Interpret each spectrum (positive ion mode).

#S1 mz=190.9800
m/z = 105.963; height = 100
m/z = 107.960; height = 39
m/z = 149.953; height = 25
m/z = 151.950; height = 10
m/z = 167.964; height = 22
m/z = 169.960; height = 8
Likely inorganic or metal-containing ion. tR 7.8 min.

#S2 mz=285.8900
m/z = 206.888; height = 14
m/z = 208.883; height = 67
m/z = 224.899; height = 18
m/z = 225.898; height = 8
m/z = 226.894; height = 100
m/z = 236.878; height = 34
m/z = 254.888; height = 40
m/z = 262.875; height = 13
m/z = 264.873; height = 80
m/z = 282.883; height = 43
Likely inorganic or metal-containing ion. tR 7.9 min.

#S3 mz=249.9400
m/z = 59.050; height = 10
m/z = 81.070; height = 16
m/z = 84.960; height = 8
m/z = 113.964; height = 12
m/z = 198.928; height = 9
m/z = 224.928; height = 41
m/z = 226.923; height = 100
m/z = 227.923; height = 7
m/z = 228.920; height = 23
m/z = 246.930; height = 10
Likely inorganic or metal-containing ion. tR 7.9 min.

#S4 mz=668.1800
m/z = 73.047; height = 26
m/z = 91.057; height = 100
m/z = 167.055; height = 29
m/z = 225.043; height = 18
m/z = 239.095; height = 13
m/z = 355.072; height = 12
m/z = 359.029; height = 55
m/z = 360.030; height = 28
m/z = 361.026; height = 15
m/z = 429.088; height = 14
Likely siloxane background ion. tR 7.9 min.

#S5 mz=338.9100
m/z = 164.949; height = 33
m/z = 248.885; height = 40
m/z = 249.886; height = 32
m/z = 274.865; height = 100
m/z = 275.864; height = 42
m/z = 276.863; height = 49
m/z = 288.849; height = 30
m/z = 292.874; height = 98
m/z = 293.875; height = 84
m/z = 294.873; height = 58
Likely inorganic or metal-containing ion. tR 7.9 min.

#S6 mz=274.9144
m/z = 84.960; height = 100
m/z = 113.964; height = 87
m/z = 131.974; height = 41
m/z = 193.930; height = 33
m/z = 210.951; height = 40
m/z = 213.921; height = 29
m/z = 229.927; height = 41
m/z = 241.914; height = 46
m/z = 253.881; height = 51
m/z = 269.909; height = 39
Likely inorganic or metal-containing ion. tR 7.9 min.

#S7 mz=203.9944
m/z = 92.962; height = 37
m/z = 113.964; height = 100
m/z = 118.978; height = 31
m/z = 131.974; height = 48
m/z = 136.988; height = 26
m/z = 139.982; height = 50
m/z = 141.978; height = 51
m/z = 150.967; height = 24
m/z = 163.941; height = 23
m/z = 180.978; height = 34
Likely inorganic or metal-containing ion. tR 7.9 min.

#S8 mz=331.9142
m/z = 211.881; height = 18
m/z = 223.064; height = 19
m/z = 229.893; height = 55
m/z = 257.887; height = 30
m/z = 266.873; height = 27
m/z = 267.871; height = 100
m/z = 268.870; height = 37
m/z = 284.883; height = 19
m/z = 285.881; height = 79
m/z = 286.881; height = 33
Likely inorganic or metal-containing ion. tR 7.9 min.

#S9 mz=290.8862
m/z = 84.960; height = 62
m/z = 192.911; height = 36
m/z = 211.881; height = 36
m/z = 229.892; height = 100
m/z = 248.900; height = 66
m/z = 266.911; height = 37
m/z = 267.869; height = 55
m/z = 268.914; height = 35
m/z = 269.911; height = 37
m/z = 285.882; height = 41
Likely inorganic or metal-containing ion. tR 8.0 min.

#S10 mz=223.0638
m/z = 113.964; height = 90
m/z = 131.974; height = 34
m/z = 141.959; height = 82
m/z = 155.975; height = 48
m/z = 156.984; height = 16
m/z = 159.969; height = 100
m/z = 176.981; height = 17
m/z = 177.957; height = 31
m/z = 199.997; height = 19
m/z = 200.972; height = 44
Likely inorganic or metal-containing ion. tR 8.0 min.

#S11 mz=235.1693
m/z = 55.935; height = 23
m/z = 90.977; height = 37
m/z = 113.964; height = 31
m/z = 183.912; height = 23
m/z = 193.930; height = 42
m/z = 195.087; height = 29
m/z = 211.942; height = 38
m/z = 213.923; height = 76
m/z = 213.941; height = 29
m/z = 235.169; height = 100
Best ion formula, uncertain: C15H23O2+. Much of the strong signal is not assigned to this ion. tR 8.0 min.

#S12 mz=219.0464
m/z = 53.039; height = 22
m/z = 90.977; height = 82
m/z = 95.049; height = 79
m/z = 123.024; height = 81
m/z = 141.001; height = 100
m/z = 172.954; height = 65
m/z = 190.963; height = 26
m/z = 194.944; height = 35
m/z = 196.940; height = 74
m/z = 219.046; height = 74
Losses from the precursor: C6H6 to 141.001. Small ions: 53.039 C4H5+. tR 8.0 min.

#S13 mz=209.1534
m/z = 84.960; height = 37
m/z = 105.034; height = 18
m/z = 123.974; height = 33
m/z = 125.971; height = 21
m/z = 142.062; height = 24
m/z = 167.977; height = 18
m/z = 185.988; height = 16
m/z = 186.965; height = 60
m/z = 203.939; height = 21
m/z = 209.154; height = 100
Ion C13H21O2+, likely [M+H]+ of C13H20O2; structure open. Much of the strong signal is not assigned to this ion. tR 8.0 min.

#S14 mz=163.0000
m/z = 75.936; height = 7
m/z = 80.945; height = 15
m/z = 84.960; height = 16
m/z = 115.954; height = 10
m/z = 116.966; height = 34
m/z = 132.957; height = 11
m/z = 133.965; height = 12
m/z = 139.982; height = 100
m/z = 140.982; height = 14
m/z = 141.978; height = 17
Likely inorganic or metal-containing ion. tR 8.1 min.

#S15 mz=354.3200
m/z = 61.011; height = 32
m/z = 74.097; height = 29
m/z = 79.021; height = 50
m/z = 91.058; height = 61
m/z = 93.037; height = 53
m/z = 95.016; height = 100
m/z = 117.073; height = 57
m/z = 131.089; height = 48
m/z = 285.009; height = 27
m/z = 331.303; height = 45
Small ions: 74.097 C4H12N+. tR 8.1 min.

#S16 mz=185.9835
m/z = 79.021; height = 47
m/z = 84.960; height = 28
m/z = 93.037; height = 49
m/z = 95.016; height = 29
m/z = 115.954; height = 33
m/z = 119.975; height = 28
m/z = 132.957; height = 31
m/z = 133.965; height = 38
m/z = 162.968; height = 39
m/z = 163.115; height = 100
Likely inorganic or metal-containing ion. tR 8.1 min.

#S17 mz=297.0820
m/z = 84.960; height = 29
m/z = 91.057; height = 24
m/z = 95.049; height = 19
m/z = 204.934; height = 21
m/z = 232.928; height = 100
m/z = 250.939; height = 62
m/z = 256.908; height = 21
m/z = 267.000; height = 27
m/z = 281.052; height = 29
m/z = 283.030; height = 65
Probably not a sample metabolite as such: iron adduct ion, FeC10H25O4S+. tR 8.1 min.

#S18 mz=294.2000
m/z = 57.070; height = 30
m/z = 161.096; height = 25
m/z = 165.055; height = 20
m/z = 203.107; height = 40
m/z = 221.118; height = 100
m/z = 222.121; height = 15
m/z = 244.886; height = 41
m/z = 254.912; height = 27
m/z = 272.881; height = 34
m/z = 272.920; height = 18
Small ions: 57.070 C4H9+. tR 8.2 min.

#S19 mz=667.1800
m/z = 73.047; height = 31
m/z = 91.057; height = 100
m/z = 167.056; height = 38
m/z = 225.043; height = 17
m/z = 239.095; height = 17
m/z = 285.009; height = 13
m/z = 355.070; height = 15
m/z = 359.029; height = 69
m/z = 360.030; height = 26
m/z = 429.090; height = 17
Likely siloxane background ion. tR 8.2 min.

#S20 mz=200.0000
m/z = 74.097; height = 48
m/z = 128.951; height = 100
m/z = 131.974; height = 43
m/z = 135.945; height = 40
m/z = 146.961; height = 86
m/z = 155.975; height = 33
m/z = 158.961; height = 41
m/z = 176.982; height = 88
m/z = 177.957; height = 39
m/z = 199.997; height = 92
Likely inorganic or metal-containing ion. tR 8.3 min.

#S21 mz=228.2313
m/z = 57.070; height = 15; ion = C4H9+
m/z = 81.070; height = 7; ion = C6H9+
m/z = 83.086; height = 11; ion = C6H11+
m/z = 95.086; height = 19; ion = C7H11+
m/z = 109.101; height = 12; ion = C8H13+
m/z = 147.118; height = 9
m/z = 163.940; height = 30
m/z = 163.965; height = 11
m/z = 181.951; height = 19
m/z = 228.232; height = 100; ion = C14H30NO+ precursor
Best ion formula, uncertain: C14H30NO+. The call may need more than this one scan. tR 8.4 min.

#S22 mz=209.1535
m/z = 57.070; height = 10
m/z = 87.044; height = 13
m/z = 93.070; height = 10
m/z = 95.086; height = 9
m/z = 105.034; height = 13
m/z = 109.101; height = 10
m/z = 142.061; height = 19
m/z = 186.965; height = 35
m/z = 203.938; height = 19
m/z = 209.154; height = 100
Ion C13H21O2+, likely [M+H]+ of C13H20O2; structure open. tR 8.4 min.

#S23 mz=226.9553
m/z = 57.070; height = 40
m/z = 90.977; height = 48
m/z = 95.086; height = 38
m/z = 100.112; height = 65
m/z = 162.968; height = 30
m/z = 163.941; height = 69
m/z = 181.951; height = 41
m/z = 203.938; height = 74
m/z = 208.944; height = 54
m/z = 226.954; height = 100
Losses from the precursor: H2O to 208.944. tR 8.4 min.

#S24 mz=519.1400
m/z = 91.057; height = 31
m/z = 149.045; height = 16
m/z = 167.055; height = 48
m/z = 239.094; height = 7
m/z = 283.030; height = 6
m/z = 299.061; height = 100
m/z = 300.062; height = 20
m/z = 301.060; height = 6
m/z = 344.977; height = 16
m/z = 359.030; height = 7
Likely siloxane background ion. tR 8.5 min.

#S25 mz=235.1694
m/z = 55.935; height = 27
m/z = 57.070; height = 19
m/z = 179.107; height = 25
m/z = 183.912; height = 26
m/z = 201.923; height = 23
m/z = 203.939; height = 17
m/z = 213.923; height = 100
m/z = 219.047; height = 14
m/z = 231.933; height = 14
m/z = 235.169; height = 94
Best ion formula, uncertain: C15H23O2+. Possibly formed in the source. Much of the strong signal is not assigned to this ion. tR 8.5 min.

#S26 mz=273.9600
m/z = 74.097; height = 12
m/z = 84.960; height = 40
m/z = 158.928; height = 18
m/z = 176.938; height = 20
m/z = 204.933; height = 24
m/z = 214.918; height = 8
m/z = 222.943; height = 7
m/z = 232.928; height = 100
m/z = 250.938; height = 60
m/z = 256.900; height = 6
Likely inorganic or metal-containing ion. tR 8.5 min.

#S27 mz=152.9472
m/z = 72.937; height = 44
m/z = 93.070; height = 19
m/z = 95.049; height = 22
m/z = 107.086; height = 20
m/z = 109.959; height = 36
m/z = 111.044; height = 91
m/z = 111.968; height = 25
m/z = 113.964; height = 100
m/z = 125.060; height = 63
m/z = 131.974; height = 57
No annotation. tR 8.6 min.

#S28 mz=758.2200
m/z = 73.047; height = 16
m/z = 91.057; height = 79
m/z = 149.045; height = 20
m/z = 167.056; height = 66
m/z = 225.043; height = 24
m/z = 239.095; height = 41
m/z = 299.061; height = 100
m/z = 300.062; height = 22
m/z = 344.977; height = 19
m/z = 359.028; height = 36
Likely siloxane background ion. tR 8.6 min.

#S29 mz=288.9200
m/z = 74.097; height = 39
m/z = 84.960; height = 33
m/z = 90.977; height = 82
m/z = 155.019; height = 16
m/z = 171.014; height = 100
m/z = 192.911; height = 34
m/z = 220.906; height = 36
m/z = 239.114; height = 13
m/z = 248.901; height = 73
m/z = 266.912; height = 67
Likely inorganic or metal-containing ion. tR 8.6 min.

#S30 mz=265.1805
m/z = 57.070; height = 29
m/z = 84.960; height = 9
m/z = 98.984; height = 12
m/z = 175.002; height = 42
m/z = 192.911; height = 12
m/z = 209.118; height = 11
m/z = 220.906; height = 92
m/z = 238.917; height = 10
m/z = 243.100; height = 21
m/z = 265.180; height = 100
Best ion formula, uncertain: C16H25O3+. Much of the strong signal is not assigned to this ion. tR 8.7 min.

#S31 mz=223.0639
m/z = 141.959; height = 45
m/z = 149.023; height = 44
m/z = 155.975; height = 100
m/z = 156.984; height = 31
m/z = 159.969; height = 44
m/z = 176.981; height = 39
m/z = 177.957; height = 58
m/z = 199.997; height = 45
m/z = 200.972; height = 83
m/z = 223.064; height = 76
No confident match or formula. tR 8.7 min.

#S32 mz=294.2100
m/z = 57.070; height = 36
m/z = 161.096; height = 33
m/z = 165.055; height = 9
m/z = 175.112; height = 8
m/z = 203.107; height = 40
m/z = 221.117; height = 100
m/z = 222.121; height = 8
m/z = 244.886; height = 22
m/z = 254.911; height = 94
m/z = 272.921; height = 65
Small ions: 57.070 C4H9+. tR 8.7 min.

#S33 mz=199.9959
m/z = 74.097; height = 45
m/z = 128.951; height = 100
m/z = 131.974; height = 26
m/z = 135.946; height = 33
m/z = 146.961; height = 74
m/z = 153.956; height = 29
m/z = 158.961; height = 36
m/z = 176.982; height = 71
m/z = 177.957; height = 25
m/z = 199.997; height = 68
Likely inorganic or metal-containing ion. tR 8.7 min.

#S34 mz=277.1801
m/z = 57.070; height = 26; ion = C4H9+
m/z = 149.024; height = 100; ion = C8H5O3+
m/z = 213.923; height = 61
m/z = 221.117; height = 14; ion = C13H17O3+ (C4H8 lost)
m/z = 231.933; height = 14
m/z = 235.169; height = 16; ion = C15H23O2+ (C2H2O lost)
m/z = 236.940; height = 9
m/z = 254.910; height = 34
m/z = 272.921; height = 19
m/z = 277.181; height = 18; ion = C17H25O3+ precursor
Ion C17H25O3+, likely [M+H]+ of C17H24O3; structure open. tR 8.7 min.

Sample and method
MS platform: Q Exactive
Preparation in this study: Thermo Vanquish UHPLC coupled to Q Exactive, data-dependent acquisition, positive ionisation mode.
Method: Q Exactive, Vanquish, DDA, positive mode
Dataset: cyclic peptide 94NPD2 - positive mode
MassIVE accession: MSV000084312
